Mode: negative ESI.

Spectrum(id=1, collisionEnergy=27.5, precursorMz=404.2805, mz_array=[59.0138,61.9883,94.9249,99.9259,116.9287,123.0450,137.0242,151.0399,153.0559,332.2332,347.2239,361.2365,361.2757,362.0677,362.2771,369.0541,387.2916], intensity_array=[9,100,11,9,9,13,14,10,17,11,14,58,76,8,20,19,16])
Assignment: Tentative composition C24H38NO4-. (p = 0.81).
Peak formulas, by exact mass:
  59.0138: C2H3O2-
  123.0450: C7H7O2-
  137.0242: C7H5O3-
  151.0399: C8H7O3-
  153.0559: C8H9O3-
  347.2239: C21H31O4- (C3H7N lost)
  361.2757: C23H37O3- (HNCO lost)

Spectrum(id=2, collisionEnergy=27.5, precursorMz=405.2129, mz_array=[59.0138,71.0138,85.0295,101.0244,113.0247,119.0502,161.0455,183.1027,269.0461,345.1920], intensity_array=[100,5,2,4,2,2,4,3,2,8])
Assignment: Likely formula C19H34O9 ([M-H]-, ion C19H33O9-). (p = 0.73).
Peak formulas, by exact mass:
  59.0138: C2H3O2-
  71.0138: C3H3O2-
  101.0244: C4H5O3-
  345.1920: C17H29O7- (C2H4O2 lost)

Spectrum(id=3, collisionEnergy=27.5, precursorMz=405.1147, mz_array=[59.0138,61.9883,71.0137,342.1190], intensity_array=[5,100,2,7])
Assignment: Small ions: 59.0138 C2H3O2-. Ranked ion formulas (unconfirmed): C15H21N2O11- 0.88.

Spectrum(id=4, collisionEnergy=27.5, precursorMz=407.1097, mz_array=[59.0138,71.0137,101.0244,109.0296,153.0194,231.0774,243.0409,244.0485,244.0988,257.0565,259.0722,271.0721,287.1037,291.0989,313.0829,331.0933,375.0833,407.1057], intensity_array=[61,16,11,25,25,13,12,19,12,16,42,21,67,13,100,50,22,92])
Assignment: Precursor loses CH4O to 375.0833, C6H8O6 to 231.0774. Ranked ion formulas (unconfirmed): C18H19N2O9- 0.88. If right, neutral C18H20N2O9, [M-H]-. Assuming C18H19N2O9-: fragments: 375.0833 C17H15N2O8-, 331.0933 C16H15N2O6-, 313.0829 C16H13N2O5-, 291.0989 C14H15N2O5-, 287.1037 C15H15N2O4-, 271.0721 C14H11N2O4-, 259.0722 C13H11N2O4-, 257.0565 C13H9N2O4-, 244.0988 C14H14NO3-, 243.0409 C12H7N2O4-, 231.0774 C12H11N2O3-, 153.0194 C7H5O4-, 109.0296 C6H5O2-, 101.0244 C4H5O3-, 71.0137 C3H3O2-, 59.0138 C2H3O2-.

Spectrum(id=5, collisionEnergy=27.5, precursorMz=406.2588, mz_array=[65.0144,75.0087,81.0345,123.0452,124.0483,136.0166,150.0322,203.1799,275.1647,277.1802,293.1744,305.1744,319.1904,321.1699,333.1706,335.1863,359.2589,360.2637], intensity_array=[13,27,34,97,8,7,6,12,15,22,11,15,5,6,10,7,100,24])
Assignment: Precursor loses C8H13NO5 to 203.1799. Small ions: 123.0452 C7H7O2-, 81.0345 C5H5O-, 75.0087 C2H3O3-. Ranked ion formulas (unconfirmed): C23H36NO5- 0.30.

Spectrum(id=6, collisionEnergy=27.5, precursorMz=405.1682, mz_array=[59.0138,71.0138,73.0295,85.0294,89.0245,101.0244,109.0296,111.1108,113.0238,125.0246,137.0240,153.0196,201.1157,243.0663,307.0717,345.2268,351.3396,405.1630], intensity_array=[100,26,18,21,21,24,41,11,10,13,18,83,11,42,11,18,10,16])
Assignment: Small ions: 125.0246 C6H5O3-, 109.0296 C6H5O2-, 101.0244 C4H5O3-, 89.0245 C3H5O3-, 85.0294 C4H5O2-, 73.0295 C3H5O2-, 71.0138 C3H3O2-, 59.0138 C2H3O2-.

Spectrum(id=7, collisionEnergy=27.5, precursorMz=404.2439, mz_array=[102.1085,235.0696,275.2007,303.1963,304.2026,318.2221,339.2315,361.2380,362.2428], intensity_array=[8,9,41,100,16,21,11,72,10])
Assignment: Tentative composition C23H34NO5-. (p = 0.84).
Peak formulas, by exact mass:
  303.1963: C19H27O3- (C4H7NO2 lost)
  361.2380: C22H33O4- (HNCO lost)

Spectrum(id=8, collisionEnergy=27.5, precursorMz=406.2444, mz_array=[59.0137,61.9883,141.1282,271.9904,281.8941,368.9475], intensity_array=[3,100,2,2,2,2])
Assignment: Tentative composition C19H36NO8-. (p = 0.52).

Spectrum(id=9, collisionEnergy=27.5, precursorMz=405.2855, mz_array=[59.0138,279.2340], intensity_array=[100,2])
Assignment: Likely formula C21H42O7 ([M-H]-, ion C21H41O7-). (p = 0.76).
Peak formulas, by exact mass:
  59.0138: C2H3O2-

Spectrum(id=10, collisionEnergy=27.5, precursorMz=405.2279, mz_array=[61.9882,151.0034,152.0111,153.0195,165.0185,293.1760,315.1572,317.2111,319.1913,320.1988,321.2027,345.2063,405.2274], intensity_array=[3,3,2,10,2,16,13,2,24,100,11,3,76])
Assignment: Tentative composition C23H33O6-. (p = 0.86).
Peak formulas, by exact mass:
  153.0195: C7H5O4-
  293.1760: C17H25O4- (C6H8O2 lost)
  319.1913: C19H27O4- (C4H6O2 lost)
  320.1988: C19H28O4-•
  405.2274: C23H33O6- precursor

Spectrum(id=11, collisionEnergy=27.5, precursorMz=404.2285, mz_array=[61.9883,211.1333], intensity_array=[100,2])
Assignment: Tentative composition C19H34NO8-. (p = 0.83).

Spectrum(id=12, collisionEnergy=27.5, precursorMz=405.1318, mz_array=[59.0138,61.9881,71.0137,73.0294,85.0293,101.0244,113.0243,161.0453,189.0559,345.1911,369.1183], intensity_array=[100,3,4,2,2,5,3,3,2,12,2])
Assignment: Ranked ion formulas (unconfirmed): C17H26O9P- 0.65. If right, neutral C17H27O9P, [M-H]-. Assuming C17H26O9P-: fragment formulas: 101.0244 C4H5O3-, 71.0137 C3H3O2-, 59.0138 C2H3O2-.

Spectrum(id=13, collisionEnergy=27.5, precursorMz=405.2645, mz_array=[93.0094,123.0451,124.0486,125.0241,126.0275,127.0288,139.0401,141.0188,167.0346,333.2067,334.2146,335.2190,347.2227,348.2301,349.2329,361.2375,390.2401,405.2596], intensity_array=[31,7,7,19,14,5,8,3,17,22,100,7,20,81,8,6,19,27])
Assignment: Tentative composition C24H37O5-. (p = 0.88).
Peak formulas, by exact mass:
  123.0451: C7H7O2-
  125.0241: C6H5O3-
  139.0401: C7H7O3-
  167.0346: C8H7O4-
  333.2067: C20H29O4- (C4H8O lost)
  334.2146: C20H30O4-•
  347.2227: C21H31O4- (C3H6O lost)
  348.2301: C21H32O4-•
  361.2375: C22H33O4- (C2H4O lost)
  390.2401: C23H34O5-•
Candidates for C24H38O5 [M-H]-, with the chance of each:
  CC(CCC(=O)O)C1CCC2C(CC=O)C(C3(C)CCC(O)CC3=O)CCC12C, p=10%
  [4-hydroxy-2-methoxy-6-(2-oxopentadecyl)phenyl] acetate, CCCCCCCCCCCCCC(=O)Cc1cc(O)cc(OC)c1OC(C)=O, p=3%
  other, p=87%

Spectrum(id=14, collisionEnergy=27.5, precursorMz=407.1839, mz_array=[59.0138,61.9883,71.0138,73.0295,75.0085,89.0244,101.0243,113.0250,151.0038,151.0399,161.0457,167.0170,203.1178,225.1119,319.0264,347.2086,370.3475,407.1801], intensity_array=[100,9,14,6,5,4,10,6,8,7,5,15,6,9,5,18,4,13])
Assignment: Small ions: 113.0250 C5H5O3-, 101.0243 C4H5O3-, 73.0295 C3H5O2-, 71.0138 C3H3O2-, 59.0138 C2H3O2-.

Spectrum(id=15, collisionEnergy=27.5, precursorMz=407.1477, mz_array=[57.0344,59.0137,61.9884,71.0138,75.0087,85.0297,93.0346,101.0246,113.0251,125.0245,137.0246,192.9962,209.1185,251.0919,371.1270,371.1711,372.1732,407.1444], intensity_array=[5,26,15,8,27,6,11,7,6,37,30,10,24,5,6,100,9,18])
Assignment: Tentative composition C18H28ClO8-. (p = 0.60).
Peak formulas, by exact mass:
  57.0344: C3H5O-
  59.0137: C2H3O2-
  71.0138: C3H3O2-
  75.0087: C2H3O3-
  85.0297: C4H5O2-
  93.0346: C6H5O-
  101.0246: C4H5O3-
  113.0251: C5H5O3-
  125.0245: C6H5O3-
  137.0246: C7H5O3-
  209.1185: C12H17O3- (C6H11ClO5 lost)
  371.1270: C18H24ClO6- (2 H2O lost)
  371.1711: C18H27O8- (HCl lost)
  407.1444: C18H28ClO8- precursor

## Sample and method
Species named by the depositors: Ardisia japonica
Acquired on: Q Exactive
Data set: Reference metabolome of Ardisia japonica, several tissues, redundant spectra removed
